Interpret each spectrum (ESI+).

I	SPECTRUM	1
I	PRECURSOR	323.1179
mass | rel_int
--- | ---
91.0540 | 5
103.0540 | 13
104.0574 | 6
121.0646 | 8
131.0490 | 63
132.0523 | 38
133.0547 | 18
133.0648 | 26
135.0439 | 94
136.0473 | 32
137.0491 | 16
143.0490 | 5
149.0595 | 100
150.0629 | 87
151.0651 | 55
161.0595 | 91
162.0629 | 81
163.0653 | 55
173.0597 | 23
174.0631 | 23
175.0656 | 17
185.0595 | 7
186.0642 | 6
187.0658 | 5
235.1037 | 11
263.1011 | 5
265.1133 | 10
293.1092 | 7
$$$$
Possibly a dimer of the ion at 162.0629. Fragments with one fitting formula: 121.0646 C8H9O+, 103.0540 C8H7+, 91.0540 C7H7+. Ranked ion formulas (unconfirmed): C14H19N4O3S+ 0.12. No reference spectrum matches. Retention 556 s.

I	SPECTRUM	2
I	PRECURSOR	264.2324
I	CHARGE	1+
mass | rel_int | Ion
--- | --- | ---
55.0542 | 13 | C4H7+
58.0649 | 20 | C3H8N+
60.0441 | 70 | C2H6NO+
67.0539 | 24 | C5H7+
69.0696 | 77 | C5H9+
70.0648 | 21 | C4H8N+
79.0540 | 10 | C6H7+
81.0696 | 67 | C6H9+
93.0697 | 37 | C7H9+
95.0852 | 57 | C7H11+
97.1008 | 6 | C7H13+
105.0699 | 10 | C8H9+
107.0853 | 23 | C8H11+
109.1008 | 100 | C8H13+
119.0853 | 8 | C9H11+
121.1007 | 26 | C9H13+
123.1165 | 29 | C9H15+
126.1275 | 60 | C8H16N+
133.1013 | 6 | C10H13+
135.1166 | 25 | C10H15+
149.1321 | 56 | C11H17+
163.1476 | 7 | C12H19+
264.2320 | 6 | C17H30NO+ (precursor)
$$$$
Likely formula C17H29NO ([M+H]+, ion C17H30NO+). Class: Prenol lipids. (p = 0.87). Retention 488 s.
Chance of each structure for C17H29NO [M+H]+: N-[(2E,6E)-3,7,11-trimethyldodeca-2,6,10-trienyl]acetamide, CC(=O)NCC=C(C)CCC=C(C)CCC=C(C)C, p=0.06 | CC(C)=CCCC(C)=CCCC(C)=CC=NCCO, p=0.05 | none of these, p=0.89

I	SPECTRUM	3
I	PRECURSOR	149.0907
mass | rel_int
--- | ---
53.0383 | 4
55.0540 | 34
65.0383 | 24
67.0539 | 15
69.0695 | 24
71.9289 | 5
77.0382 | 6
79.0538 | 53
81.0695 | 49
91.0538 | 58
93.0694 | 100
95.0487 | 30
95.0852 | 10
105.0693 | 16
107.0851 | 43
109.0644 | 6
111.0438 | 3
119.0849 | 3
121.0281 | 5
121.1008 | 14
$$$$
Fragments with one fitting formula: 81.0695 C6H9+. No formula scored well. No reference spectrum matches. Retention 588 s.

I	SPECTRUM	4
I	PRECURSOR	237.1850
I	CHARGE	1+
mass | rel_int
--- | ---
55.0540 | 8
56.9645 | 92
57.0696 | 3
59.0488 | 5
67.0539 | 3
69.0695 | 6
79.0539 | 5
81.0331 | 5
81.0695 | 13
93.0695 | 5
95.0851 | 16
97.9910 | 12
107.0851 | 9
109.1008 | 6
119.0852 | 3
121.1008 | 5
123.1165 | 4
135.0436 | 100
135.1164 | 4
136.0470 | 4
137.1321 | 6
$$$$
Composition C15H25O2+; not identified further. Much of the strong signal is not assigned to this ion. Retention 557 s.

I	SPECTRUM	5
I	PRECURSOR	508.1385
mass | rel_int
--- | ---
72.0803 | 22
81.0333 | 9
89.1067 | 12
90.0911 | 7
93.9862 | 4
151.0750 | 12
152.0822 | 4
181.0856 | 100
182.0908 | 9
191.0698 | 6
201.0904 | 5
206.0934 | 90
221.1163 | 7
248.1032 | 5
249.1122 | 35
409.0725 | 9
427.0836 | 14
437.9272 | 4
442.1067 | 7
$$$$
Fragments with one fitting formula: 90.0911 C4H12NO+, 89.1067 C4H13N2+, 81.0333 C5H5O+, 72.0803 C4H10N+. Ranked ion formulas (unconfirmed): C22H26N3O9S+ 0.28. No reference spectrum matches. Retention 490 s.

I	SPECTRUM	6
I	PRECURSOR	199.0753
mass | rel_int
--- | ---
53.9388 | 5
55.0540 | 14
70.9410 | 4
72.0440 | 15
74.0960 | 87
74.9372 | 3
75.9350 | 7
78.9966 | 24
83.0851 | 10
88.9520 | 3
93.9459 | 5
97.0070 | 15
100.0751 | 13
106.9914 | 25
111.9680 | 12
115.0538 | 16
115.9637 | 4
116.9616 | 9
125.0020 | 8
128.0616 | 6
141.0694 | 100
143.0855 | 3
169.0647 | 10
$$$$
Tentative composition C13H11O2+. This ion alone may not settle the call. Much of the strong signal is not assigned to this ion. Retention 560 s.

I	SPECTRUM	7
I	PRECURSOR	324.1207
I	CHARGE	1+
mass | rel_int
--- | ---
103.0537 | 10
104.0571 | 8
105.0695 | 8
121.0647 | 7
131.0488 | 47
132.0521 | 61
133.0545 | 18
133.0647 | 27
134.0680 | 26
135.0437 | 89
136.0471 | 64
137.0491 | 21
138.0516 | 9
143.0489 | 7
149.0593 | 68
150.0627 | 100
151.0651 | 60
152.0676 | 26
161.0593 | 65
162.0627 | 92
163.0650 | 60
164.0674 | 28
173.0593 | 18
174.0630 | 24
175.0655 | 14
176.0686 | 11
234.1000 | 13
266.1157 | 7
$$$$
Fragments with one fitting formula: 121.0647 C8H9O+, 105.0695 C8H9+, 103.0537 C8H7+. No formula scored well. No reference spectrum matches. Retention 562 s.

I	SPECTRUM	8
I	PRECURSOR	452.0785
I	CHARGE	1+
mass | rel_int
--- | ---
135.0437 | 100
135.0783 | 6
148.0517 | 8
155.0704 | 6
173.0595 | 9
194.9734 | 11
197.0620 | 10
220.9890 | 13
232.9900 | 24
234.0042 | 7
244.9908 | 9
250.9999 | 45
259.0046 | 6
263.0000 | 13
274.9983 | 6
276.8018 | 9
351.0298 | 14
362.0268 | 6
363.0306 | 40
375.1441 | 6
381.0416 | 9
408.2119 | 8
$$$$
Fragments with one fitting formula: 155.0704 C8H11O3+. Ranked ion formulas (unconfirmed): C21H19NNaO7S+ 0.09. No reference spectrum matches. Retention 561 s.

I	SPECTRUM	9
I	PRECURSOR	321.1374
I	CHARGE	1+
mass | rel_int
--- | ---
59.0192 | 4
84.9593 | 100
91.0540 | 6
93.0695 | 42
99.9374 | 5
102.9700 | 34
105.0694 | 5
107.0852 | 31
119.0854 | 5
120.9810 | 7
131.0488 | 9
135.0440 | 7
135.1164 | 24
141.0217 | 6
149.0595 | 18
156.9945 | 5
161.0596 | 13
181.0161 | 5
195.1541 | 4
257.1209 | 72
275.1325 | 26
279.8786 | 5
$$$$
Losses from the precursor: CH2O2 + H2O to 257.1209. Fragments with one fitting formula: 135.1164 C10H15+, 107.0852 C8H11+, 93.0695 C7H9+, 91.0540 C7H7+. No formula scored well. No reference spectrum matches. Retention 550 s.

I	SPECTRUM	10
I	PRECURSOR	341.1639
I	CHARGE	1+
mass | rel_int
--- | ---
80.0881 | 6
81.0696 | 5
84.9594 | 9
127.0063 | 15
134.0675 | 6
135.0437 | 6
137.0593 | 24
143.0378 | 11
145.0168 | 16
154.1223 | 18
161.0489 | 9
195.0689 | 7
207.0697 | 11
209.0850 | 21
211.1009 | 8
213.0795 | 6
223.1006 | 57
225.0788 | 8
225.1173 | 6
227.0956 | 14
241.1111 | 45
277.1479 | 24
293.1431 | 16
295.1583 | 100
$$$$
Losses from the precursor: CH2O2 to 295.1583, CH2O2 + H2O to 277.1479. Fragments with one fitting formula: 154.1223 C9H16NO+, 81.0696 C6H9+. Ranked ion formulas (unconfirmed): C15H25N4O3S+ 0.25. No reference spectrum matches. Retention 499 s.

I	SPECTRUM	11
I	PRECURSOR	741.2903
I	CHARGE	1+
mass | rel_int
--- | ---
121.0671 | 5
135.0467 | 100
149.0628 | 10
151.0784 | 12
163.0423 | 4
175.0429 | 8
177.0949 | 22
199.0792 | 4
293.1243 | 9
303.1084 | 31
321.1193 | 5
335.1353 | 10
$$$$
Tentative composition C42H45O12+. This ion alone may not settle the call. Much of the strong signal is not assigned to this ion. Retention 572 s.

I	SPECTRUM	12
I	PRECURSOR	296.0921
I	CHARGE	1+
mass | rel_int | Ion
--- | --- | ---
181.0642 | 6 | C13H9O+
235.0630 | 100 | C15H9NO2+•
236.0705 | 7 | C15H10NO2+ loss of C2H4O2
238.0499 | 3 | 
263.0577 | 36 | C16H9NO3+•
264.0659 | 8 | 
266.0446 | 6 | C15H8NO4+ loss of C2H6
281.0686 | 13 | C16H11NO4+•
296.0922 | 11 | C17H14NO4+ (precursor)
$$$$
Tentatively Piperolactam D, COc1c(OC)c(O)c2c3c(cc4ccccc42)NC(=O)c13 or a related isomer (C17H13NO4, [M+H]+). (p = 0.61). Retention 508 s.

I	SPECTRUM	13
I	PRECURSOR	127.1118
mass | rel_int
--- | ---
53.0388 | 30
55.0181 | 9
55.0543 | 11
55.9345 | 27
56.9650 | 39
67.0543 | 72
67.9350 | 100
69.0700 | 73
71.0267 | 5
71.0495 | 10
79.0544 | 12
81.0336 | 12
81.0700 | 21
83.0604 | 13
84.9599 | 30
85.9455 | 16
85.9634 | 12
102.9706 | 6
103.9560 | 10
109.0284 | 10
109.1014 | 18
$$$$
Composition C8H15O+; not identified further. This ion alone may not settle the call. Retention 499 s.

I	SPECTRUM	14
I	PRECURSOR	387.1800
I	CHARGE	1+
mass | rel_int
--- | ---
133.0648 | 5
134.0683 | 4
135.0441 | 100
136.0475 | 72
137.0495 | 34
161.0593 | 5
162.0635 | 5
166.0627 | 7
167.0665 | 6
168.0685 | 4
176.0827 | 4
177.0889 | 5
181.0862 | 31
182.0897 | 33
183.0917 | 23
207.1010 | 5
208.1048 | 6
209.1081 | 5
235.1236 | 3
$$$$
Likely formula C22H26O6 ([M+H]+, ion C22H27O6+). Much of the strong signal is not assigned to this ion. Retention 478 s.

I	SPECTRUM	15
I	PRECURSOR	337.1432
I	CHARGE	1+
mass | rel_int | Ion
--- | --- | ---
103.0539 | 14 | C8H7+
131.0488 | 100 | C9H7O+
132.0522 | 8 | 
135.0437 | 44 | C8H7O2+
136.0475 | 8 | 
137.0594 | 13 | C8H9O2+
147.0438 | 9 | C9H7O2+
149.0594 | 34 | C9H9O2+
150.0630 | 27 | 
151.0645 | 12 | 
151.0750 | 17 | C9H11O2+
152.0782 | 14 | 
153.0806 | 8 | 
161.0593 | 19 | C10H9O2+
162.0628 | 21 | 
163.0634 | 7 | 
163.0750 | 19 | C10H11O2+
165.0908 | 30 | C10H13O2+
166.0941 | 36 | 
167.0965 | 23 | 
175.0387 | 14 | C10H7O3+
176.0466 | 8 | 
177.0909 | 28 | C11H13O2+
178.0942 | 33 | 
179.0967 | 25 | 
190.0942 | 9 | 
231.0806 | 8 | C17H11O+
289.0863 | 8 | 
$$$$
Composition C21H21O4+; not identified further. This scan alone may not settle the call. (p = 0.95). Retention 517 s.

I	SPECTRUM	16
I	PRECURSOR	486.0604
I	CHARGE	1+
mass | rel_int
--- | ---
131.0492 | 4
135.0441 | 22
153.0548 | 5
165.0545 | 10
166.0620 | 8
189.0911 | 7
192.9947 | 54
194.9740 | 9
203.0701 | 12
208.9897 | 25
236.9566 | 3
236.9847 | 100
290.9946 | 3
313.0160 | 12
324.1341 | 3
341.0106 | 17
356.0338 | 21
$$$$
Ranked ion formulas (unconfirmed): C21H16N3O9S+ 0.46. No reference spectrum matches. Retention 515 s.

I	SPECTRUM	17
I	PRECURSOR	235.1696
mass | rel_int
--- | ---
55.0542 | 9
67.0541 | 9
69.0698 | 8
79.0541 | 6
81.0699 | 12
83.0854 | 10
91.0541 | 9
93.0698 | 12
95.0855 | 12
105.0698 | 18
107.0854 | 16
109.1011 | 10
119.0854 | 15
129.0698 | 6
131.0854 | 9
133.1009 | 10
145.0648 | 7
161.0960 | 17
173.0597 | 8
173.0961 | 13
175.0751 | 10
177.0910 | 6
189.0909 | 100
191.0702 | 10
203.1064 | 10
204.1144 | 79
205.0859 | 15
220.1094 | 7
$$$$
Composition C15H23O2+; not identified further. Retention 513 s.

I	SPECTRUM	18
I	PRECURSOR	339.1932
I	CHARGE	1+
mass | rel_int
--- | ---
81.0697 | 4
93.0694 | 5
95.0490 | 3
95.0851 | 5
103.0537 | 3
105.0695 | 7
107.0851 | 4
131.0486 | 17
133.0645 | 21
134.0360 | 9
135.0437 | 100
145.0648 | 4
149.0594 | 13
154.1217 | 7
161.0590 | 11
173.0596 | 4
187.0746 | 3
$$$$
Ranked ion formulas (unconfirmed): C15H32O6P+ 0.69; C20H28NaO3+ 0.30. Top candidate: [M+H]+ of C15H31O6P. Under C15H32O6P+: peaks explained: 161.0590 C10H9O2+, 149.0594 C9H9O2+, 135.0437 C8H7O2+, 133.0645 C9H9O+, 131.0486 C9H7O+, 105.0695 C8H9+, 95.0851 C7H11+, 93.0694 C7H9+, 81.0697 C6H9+. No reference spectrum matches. Retention 589 s.

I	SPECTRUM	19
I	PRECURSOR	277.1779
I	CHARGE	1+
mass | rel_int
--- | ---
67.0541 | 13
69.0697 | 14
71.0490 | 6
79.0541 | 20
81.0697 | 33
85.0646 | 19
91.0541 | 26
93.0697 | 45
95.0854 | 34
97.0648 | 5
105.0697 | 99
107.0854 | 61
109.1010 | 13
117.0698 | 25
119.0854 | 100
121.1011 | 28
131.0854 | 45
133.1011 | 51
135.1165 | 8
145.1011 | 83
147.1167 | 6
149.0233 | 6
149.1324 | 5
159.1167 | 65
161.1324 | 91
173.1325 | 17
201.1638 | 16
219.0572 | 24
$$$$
Fragments with one fitting formula: 173.1325 C13H17+, 161.1324 C12H17+, 159.1167 C12H15+, 149.1324 C11H17+, 147.1167 C11H15+, 145.1011 C11H13+, 135.1165 C10H15+, 133.1011 C10H13+, 131.0854 C10H11+, 121.1011 C9H13+, 119.0854 C9H11+, 117.0698 C9H9+, 109.1010 C8H13+, 107.0854 C8H11+, 105.0697 C8H9+, 97.0648 C6H9O+, 95.0854 C7H11+, 93.0697 C7H9+, 91.0541 C7H7+, 85.0646 C5H9O+, 81.0697 C6H9+, 79.0541 C6H7+, 71.0490 C4H7O+, 69.0697 C5H9+, 67.0541 C5H7+. No formula scored well. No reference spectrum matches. Retention 531 s.

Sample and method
Organism: Piper nigrum
Method: Orbitrap ID-X, LC-MS/MS
Study: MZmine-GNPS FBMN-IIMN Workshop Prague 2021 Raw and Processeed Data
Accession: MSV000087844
